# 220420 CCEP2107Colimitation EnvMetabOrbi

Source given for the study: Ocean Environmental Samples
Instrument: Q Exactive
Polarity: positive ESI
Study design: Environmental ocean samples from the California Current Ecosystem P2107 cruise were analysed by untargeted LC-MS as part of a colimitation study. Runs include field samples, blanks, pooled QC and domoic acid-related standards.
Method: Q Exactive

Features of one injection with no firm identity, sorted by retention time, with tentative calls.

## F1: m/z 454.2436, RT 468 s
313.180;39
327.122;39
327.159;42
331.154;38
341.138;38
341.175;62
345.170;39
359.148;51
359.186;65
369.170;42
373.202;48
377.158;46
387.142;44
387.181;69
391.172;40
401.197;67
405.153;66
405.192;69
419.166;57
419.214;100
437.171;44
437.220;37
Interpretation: C23H36NO8+; most likely C23H32O8 as [M+NH4]+. No structure assigned.

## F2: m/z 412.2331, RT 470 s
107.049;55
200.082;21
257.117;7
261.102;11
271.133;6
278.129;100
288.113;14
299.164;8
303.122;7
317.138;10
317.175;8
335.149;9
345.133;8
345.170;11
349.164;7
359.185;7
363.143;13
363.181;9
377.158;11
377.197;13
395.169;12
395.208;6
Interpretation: Tentative composition C21H34NO7+.

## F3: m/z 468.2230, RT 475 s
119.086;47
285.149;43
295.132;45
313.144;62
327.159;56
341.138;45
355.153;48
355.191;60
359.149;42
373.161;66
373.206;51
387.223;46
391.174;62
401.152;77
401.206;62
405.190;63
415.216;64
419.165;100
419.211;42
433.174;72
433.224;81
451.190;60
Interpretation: Ion formula C23H34NO9+; adduct and structure open.
Annotated peaks: 119.086: C9H11+; 285.149: C18H21O3+; 327.159: C20H23O4+; 341.138: C20H21O5+; 355.153: C21H23O5+; 355.191: C22H27O4+; 359.149: C20H23O6+; 391.174: C21H27O7+ (C2H7NO2 lost); 401.206: C19H31NO8+•

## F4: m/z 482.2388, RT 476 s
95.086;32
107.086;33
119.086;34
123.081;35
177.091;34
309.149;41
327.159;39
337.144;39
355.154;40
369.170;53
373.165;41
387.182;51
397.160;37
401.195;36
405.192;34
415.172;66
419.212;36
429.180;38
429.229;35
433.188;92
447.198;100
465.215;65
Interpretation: C24H36NO9+; most likely C24H32O9 as [M+NH4]+. No structure assigned. A better scan would help confirm this.
Annotated peaks: 95.086: C7H11+; 107.086: C8H11+; 119.086: C9H11+; 123.081: C8H11O+; 177.091: C11H13O2+; 337.144: C21H21O4+; 355.154: C21H23O5+; 369.170: C22H25O5+; 373.165: C21H25O6+; 405.192: C22H29O7+ (C2H7NO2 lost)

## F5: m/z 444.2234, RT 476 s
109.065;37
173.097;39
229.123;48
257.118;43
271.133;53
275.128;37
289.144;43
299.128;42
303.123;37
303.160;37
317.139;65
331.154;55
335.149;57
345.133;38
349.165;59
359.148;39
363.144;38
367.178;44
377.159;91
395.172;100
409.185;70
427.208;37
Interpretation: Ion formula C21H34NO9+; adduct and structure open.
Annotated peaks: 109.065: C7H9O+; 173.097: C12H13O+; 229.123: C15H17O2+; 299.128: C18H19O4+; 303.160: C18H23O4+; 317.139: C18H21O5+; 331.154: C19H23O5+; 335.149: C18H23O6+; 345.133: C19H21O6+ (C2H13NO3 lost); 349.165: C19H25O6+ (C2H9NO3 lost); 363.144: C19H23O7+ (C2H11NO2 lost); 377.159: C20H25O7+ (CH9NO2 lost); 409.185: C21H29O8+ (H2O + NH3 lost)

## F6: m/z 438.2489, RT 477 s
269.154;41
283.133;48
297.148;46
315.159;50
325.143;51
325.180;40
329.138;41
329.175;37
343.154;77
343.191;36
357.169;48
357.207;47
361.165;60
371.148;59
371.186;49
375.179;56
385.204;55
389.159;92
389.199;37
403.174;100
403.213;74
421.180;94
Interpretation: C23H36NO7+; most likely C23H32O7 as [M+NH4]+. No structure assigned.

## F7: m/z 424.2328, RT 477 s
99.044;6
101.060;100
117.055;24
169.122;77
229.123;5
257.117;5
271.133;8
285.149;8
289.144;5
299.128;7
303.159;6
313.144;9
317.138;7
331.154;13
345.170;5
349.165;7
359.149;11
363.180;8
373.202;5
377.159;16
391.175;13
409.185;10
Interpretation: C22H34NO7+; most likely C22H30O7 as [M+NH4]+. No structure assigned. A better scan would help confirm this.
Annotated peaks: 99.044: C5H7O2+; 101.060: C5H9O2+; 117.055: C5H9O3+; 169.122: C10H17O2+; 229.123: C15H17O2+; 289.144: C17H21O4+; 303.159: C18H23O4+; 313.144: C19H21O4+; 331.154: C19H23O5+ (C3H11NO2 lost); 345.170: C20H25O5+ (C2H9NO2 lost); 349.165: C19H25O6+ (C3H9NO lost); 363.180: C20H27O6+ (C2H7NO lost)

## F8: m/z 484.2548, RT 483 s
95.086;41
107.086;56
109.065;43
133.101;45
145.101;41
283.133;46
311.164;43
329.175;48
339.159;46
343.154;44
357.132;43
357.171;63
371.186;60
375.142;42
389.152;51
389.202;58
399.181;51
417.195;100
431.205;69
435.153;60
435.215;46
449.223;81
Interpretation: C24H38NO9+; most likely C24H34O9 as [M+NH4]+. No structure assigned.
Annotated peaks: 95.086: C7H11+; 107.086: C8H11+; 109.065: C7H9O+; 133.101: C10H13+; 145.101: C11H13+; 339.159: C21H23O4+; 357.171: C21H25O5+; 371.186: C22H27O5+; 399.181: C23H27O6+ (CH11NO3 lost)

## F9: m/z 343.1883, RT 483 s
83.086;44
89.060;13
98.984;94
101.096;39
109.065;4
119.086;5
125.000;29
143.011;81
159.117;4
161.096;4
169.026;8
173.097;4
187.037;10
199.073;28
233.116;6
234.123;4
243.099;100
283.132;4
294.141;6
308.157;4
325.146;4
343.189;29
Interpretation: [M+H]+ of C14H31O7P; best candidate, uncertain: bis(2-butoxyethyl) 2-hydroxyethyl phosphate, CCCCOCCOP(=O)(OCCO)OCCOCCCC. Likely class: Organic phosphoric acids and derivatives.
Possible structures for C14H31O7P [M+H]+ (probability): bis(2-butoxyethyl) 2-hydroxyethyl phosphate, CCCCOCCOP(=O)(OCCO)OCCOCCCC (62%); CCCCOCCOCCOP(=O)(O)OCCOCCCC (in silico) (5%); other (33%)
Annotated peaks: 83.086: C6H11+; 89.060: C4H9O2+; 98.984: H4O4P+; 101.096: C6H13O+; 109.065: C7H9O+; 119.086: C9H11+; 125.000: C2H6O4P+; 143.011: C2H8O5P+; 159.117: C12H15+; 169.026: C4H10O5P+; 173.097: C12H13O+; 187.037: C4H12O6P+; 199.073: C6H16O5P+; 243.099: C8H20O6P+; 343.189: precursor

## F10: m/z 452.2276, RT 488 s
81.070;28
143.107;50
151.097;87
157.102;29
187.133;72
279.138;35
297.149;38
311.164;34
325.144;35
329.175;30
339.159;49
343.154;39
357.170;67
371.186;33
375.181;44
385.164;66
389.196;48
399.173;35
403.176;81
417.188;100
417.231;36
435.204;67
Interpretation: Ion formula C23H34NO8+; adduct and structure open. A better scan would help confirm this.
Annotated peaks: 81.070: C6H9+; 143.107: C8H15O2+; 151.097: C6H15O4+; 157.102: C12H13+; 187.133: C10H19O3+; 311.164: C20H23O3+; 325.144: C20H21O4+; 329.175: C20H25O4+; 339.159: C21H23O4+; 343.154: C20H23O5+; 357.170: C21H25O5+ (C2H9NO3 lost); 371.186: C22H27O5+ (CH7NO3 lost); 375.181: C21H27O6+ (C2H7NO2 lost); 389.196: C22H29O6+ (CH5NO2 lost); 403.176: C22H27O7+ (CH7NO lost)

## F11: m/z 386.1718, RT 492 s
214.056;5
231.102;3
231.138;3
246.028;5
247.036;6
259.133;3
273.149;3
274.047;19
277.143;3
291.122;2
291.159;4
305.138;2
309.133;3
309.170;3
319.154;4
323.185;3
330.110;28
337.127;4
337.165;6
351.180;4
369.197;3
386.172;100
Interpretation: Losses from the precursor: C4H8 to 330.110.

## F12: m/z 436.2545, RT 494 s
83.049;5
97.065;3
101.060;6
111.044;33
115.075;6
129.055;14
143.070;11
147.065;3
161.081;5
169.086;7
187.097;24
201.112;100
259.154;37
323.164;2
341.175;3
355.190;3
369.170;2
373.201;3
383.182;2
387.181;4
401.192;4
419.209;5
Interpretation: [M+NH4]+ of C20H34O9; probably (AA-BD)2 linear, O=C(O)CCCCC(=O)OCCCCOC(=O)CCCCC(=O)OCCCCO or a near isomer.
Annotated peaks: 83.049: C5H7O+; 101.060: C5H9O2+; 111.044: C6H7O2+; 115.075: C6H11O2+; 129.055: C6H9O3+; 143.070: C7H11O3+; 161.081: C7H13O4+; 169.086: C9H13O3+; 187.097: C9H15O4+; 201.112: C10H17O4+; 259.154: C13H23O5+

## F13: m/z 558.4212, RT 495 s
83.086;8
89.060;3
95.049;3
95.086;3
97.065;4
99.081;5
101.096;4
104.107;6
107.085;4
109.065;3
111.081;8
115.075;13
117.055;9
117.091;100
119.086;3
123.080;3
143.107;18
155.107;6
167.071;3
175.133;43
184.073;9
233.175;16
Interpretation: [M+NH4]+ of C27H56O10; best candidate, uncertain: PPG (9), CC(O)COC(C)COC(C)COC(C)COC(C)COC(C)COC(C)COC(C)COC(C)CO. Likely class: Organooxygen compounds.
Possible structures for C27H56O10 [M+NH4]+ (probability): PPG (9), CC(O)COC(C)COC(C)COC(C)COC(C)COC(C)COC(C)COC(C)COC(C)CO (63%); other (37%)
Annotated peaks: 83.086: C6H11+; 97.065: C6H9O+; 99.081: C6H11O+; 111.081: C7H11O+; 115.075: C6H11O2+; 117.055: C5H9O3+; 117.091: C6H13O2+; 143.107: C8H15O2+; 155.107: C9H15O2+; 175.133: C9H19O3+; 233.175: C12H25O4+

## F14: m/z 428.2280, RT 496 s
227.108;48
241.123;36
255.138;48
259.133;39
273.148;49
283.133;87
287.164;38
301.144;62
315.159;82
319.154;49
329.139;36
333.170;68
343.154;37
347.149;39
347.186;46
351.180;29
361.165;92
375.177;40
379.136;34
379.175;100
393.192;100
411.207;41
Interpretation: Losses from the precursor: H2O + NH3 to 393.192. Formula candidates: C21H34NO8+, score 0.45.

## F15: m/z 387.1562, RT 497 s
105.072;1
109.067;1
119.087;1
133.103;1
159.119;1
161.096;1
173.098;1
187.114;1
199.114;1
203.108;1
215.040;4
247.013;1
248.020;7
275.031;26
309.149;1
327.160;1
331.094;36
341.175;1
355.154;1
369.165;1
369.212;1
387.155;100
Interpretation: Tentative composition C21H27N2OS2+.
Annotated peaks: 248.020: C12H10NOS2+; 275.031: C13H11N2OS2+; 331.094: C17H19N2OS2+ (C4H8 lost); 387.155: precursor

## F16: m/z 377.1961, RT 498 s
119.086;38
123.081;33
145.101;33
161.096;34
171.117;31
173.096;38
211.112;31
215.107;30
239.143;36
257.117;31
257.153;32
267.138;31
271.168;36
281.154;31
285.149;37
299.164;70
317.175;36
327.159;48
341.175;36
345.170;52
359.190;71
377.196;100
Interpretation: C21H29O6+; most likely C21H28O6 as [M+H]+. No structure assigned.
Annotated peaks: 119.086: C9H11+; 123.081: C8H11O+; 145.101: C11H13+; 161.096: C11H13O+; 171.117: C13H15+; 173.096: C12H13O+; 211.112: C15H15O+; 215.107: C14H15O2+; 239.143: C17H19O+; 257.117: C16H17O3+; 267.138: C18H19O2+; 281.154: C19H21O2+ (C2H8O4 lost); 285.149: C18H21O3+ (C3H8O3 lost); 299.164: C19H23O3+ (C2H6O3 lost); 317.175: C19H25O4+ (C2H4O2 lost); 327.159: C20H23O4+ (CH6O2 lost); 341.175: C21H25O4+ (2 H2O lost); 345.170: C20H25O5+ (CH4O lost); 377.196: precursor

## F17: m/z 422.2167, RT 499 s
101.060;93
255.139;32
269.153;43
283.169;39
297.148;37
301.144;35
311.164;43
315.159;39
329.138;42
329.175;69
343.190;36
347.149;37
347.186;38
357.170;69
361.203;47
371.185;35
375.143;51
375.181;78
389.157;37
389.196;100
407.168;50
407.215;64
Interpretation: Reads as calcium adduct ion (CaC16H36N3O7+).

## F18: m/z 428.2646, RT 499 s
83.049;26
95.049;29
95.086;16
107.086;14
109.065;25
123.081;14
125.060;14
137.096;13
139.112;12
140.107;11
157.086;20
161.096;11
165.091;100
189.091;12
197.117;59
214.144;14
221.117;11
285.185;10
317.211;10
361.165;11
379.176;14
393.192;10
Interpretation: C22H38NO7+; most likely C22H37NO7 as [M+H]+. No structure assigned.
Annotated peaks: 83.049: C5H7O+; 95.049: C6H7O+; 95.086: C7H11+; 107.086: C8H11+; 109.065: C7H9O+; 123.081: C8H11O+; 125.060: C7H9O2+; 137.096: C9H13O+; 139.112: C9H15O+; 140.107: C8H14NO+; 157.086: C8H13O3+; 161.096: C11H13O+; 165.091: C10H13O2+; 189.091: C12H13O2+; 197.117: C11H17O3+; 214.144: C11H20NO3+; 221.117: C13H17O3+; 285.185: C19H25O2+; 317.211: C20H29O3+

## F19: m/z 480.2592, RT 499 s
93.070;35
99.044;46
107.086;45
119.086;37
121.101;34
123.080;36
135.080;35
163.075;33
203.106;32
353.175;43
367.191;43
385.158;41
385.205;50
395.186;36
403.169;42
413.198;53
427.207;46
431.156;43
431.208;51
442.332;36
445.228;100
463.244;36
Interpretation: C25H38NO8+; most likely C25H34O8 as [M+NH4]+. No structure assigned.
Annotated peaks: 93.070: C7H9+; 99.044: C5H7O2+; 107.086: C8H11+; 119.086: C9H11+; 121.101: C9H13+; 123.080: C8H11O+; 135.080: C9H11O+; 163.075: C10H11O2+; 203.106: C13H15O2+; 353.175: C22H25O4+; 367.191: C23H27O4+; 395.186: C24H27O5+ (CH11NO3 lost)

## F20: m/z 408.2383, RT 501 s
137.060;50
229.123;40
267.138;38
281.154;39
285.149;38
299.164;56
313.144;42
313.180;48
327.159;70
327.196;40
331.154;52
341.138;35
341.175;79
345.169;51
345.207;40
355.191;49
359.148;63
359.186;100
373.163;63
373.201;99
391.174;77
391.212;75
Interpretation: C22H34NO6+; most likely C22H30O6 as [M+NH4]+. No structure assigned.
Annotated peaks: 137.060: C8H9O2+; 229.123: C15H17O2+; 281.154: C19H21O2+; 299.164: C19H23O3+; 313.144: C19H21O4+ (C3H13NO2 lost); 313.180: C20H25O3+ (C2H9NO3 lost); 327.159: C20H23O4+ (C2H11NO2 lost); 327.196: C21H27O3+ (CH7NO3 lost); 331.154: C19H23O5+ (C3H11NO lost); 341.175: C21H25O4+ (CH9NO2 lost); 345.169: C20H25O5+ (C2H9NO lost); 345.207: C21H29O4+ (CH5NO2 lost); 355.191: C22H27O4+ (2 H2O + NH3 lost); 359.186: C21H27O5+ (CH7NO lost); 373.201: C22H29O5+ (H2O + NH3 lost); 391.212: C22H31O6+ (NH3 lost)

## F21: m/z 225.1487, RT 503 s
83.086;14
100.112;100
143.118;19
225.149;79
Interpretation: Ion formula C13H21O3+; adduct and structure open. A better scan would help confirm this.

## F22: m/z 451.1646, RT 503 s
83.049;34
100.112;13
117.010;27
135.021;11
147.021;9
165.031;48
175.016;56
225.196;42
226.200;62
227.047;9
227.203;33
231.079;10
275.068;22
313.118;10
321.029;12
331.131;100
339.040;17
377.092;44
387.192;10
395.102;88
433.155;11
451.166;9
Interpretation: Tentative composition C19H33O8P2+.
Annotated peaks: 83.049: C5H7O+; 135.021: C4H8O3P+; 147.021: C5H8O3P+; 165.031: C5H10O4P+; 175.016: C6H8O4P+; 227.047: C10H12O4P+; 231.079: C10H16O4P+; 321.029: C11H15O7P2+; 339.040: C11H17O8P2+; 377.092: C15H23O7P2+ (C4H10O lost); 395.102: C15H25O8P2+ (C4H8 lost); 433.155: C19H31O7P2+ (H2O lost); 451.166: precursor
